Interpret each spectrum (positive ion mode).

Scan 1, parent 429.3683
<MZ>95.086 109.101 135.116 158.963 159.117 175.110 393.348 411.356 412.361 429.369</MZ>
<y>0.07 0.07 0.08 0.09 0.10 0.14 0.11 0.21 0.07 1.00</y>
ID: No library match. Formula candidates: C24H49N2O4+ (score 0.78, explains 81%). If right, neutral C24H48N2O4, [M+H]+. Assuming C24H49N2O4+: assigned ions: 411.356 C24H47N2O3+, 393.348 C24H45N2O2+, 175.110 C7H15N2O3+, 159.117 C12H15+, 135.116 C10H15+, 109.101 C8H13+, 95.086 C7H11+. Neutral losses: H2O to 411.356, 2 H2O to 393.348. Retention 9.4 min.

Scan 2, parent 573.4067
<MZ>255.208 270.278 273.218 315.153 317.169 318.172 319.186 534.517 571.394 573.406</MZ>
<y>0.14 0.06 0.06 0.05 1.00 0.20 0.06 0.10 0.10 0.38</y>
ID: Tentative composition C33H58NaO6+. This scan alone may not settle the call. Some main peaks are unassigned, so the spectrum may be mixed. Retention 9.6 min.

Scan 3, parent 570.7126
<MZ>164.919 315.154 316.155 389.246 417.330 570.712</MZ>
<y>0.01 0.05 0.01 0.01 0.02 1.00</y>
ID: Likely inorganic or metal-containing ion. This scan alone may not settle the call. Retention 10.0 min.

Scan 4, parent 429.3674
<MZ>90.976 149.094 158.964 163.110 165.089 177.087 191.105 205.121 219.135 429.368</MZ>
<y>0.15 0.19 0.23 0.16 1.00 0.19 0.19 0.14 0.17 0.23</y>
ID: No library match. Formula candidates: C24H49N2O4+ (score 0.16, explains 66%). Retention 10.1 min.

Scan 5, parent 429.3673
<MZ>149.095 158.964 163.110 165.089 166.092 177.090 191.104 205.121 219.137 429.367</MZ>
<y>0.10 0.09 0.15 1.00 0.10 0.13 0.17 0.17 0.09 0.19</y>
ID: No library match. Formula candidates: C24H49N2O4+ (score 0.44, explains 79%). Retention 10.1 min.

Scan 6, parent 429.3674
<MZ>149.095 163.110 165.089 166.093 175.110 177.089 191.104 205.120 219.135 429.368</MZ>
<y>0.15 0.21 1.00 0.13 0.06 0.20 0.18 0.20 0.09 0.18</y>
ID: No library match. Formula candidates: C24H49N2O4+ (score 0.52, explains 94%). If right, neutral C24H48N2O4, [M+H]+. Assuming C24H49N2O4+: fragments: 219.135 C9H19N2O4+, 205.120 C8H17N2O4+, 191.104 C7H15N2O4+, 177.089 C6H13N2O4+, 175.110 C7H15N2O3+, 165.089 C5H13N2O4+, 163.110 C6H15N2O3+, 149.095 C10H13O+. Retention 10.1 min.

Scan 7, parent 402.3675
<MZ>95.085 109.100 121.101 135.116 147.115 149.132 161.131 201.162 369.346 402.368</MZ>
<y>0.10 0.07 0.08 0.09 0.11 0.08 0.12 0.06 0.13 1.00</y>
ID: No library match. Formula candidates: C22H48N3O3+ (score 0.70, explains 92%). If right, neutral C22H47N3O3, [M+H]+. Assuming C22H48N3O3+: assigned ions: 201.162 C10H21N2O2+, 161.131 C7H17N2O2+, 149.132 C11H17+, 147.115 C6H15N2O2+, 135.116 C10H15+, 121.101 C9H13+, 109.100 C8H13+, 95.085 C7H11+. Retention 10.3 min.

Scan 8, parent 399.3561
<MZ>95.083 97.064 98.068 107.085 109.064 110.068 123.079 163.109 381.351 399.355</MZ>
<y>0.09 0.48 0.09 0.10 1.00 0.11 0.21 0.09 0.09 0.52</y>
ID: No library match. Formula candidates: C23H47N2O3+ (score 0.12, explains 79%). Retention 10.5 min.

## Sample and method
Sample origin: Homo sapiens
Mass spectrometer: impact
Sample: clinical group: healthy; material: feces; extract: methanol-water (1:1); method: C18 reverse phase, positive ESI, Bruker Maxis Impact
Study: SEED Grants - - Fecal
Keywords: GNPS, SEED Grants, Metabolomics, Fecal
MassIVE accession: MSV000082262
